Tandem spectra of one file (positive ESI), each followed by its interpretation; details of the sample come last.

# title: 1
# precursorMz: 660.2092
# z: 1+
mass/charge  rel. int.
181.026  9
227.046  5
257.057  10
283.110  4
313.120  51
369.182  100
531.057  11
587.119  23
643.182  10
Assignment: Tentative formulas, best first: C32H36N3NaO9P+ (score 0.12, explains 96%). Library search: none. Retention 7.2 min.

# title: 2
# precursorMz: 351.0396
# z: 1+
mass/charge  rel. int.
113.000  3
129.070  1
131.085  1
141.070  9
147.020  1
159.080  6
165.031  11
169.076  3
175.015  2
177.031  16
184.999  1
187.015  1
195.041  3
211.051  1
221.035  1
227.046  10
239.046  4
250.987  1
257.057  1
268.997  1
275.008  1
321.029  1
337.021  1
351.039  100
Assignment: Probably not a sample metabolite as such: calcium adduct ion, CaC14H15O8+. (p = 0.50). Retention 8.4 min.

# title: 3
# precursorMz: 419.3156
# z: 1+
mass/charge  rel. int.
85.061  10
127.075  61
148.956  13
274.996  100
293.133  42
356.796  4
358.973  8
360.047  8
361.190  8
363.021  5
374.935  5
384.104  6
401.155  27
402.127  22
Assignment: Tentative composition C26H43O4+. Much of the strong signal is not assigned to this ion. Retention 7.1 min.

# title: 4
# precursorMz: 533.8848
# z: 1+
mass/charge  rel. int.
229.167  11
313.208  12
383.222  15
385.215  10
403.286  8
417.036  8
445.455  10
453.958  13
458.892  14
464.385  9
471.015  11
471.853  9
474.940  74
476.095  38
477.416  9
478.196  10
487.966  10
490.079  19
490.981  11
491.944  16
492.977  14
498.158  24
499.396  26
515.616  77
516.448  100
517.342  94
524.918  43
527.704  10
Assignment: Reads as inorganic or metal-containing ion. A better scan would help confirm this. (p = 0.78). Retention 7.2 min.

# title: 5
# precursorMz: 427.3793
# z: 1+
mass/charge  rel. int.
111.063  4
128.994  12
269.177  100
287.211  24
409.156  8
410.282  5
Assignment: Ion formula C26H51O4+; adduct and structure open. A better scan would help confirm this. Much of the strong signal is not assigned to this ion. Retention 8.7 min.

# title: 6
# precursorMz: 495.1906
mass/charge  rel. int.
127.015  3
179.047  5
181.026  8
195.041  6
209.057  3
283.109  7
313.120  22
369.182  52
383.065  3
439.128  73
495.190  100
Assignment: Losses from the precursor: C4H8 to 439.128. Tentative formulas, best first: C21H37O9P2+ (score 0.71, explains 100%). Top candidate: [M+H]+ of C21H36O9P2. Under C21H37O9P2+: main product ions: 439.128 C17H29O9P2+, 383.065 C13H21O9P2+, 369.182 C19H30O5P+, 313.120 C15H22O5P+, 283.109 C14H20O4P+, 209.057 C7H14O5P+, 195.041 C6H12O5P+, 181.026 C5H10O5P+, 179.047 C6H12O4P+, 127.015 C2H8O4P+. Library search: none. Retention 8.1 min.

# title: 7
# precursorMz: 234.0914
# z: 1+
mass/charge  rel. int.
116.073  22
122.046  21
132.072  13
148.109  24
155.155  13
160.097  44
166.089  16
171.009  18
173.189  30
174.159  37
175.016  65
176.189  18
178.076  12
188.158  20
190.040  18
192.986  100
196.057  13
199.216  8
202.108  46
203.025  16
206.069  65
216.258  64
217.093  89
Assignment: Ion formula C16H12NO+; adduct and structure open. A better scan would help confirm this. Much of the strong signal is not assigned to this ion. Retention 7.0 min.

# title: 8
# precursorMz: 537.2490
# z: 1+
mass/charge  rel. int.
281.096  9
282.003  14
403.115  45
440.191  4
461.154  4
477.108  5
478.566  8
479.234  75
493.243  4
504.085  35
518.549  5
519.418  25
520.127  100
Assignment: Reads as siloxane background ion. A better scan would help confirm this. (p = 0.93). Retention 7.8 min.

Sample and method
Organism: Homo sapiens
MS platform: LTQ Orbitrap Velos
Preparation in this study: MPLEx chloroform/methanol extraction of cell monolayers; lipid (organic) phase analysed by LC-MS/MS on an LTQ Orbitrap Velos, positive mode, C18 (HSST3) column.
Sample: treatment: mock infection; method: lipidomics LC-MS/MS, positive mode, C18 column, LTQ Orbitrap Velos; time: 36 h; strain: Calu-3; extract: MPLEx chloroform/methanol, organic phase (lipids); material: cultured lung cells, lipid extract
Project: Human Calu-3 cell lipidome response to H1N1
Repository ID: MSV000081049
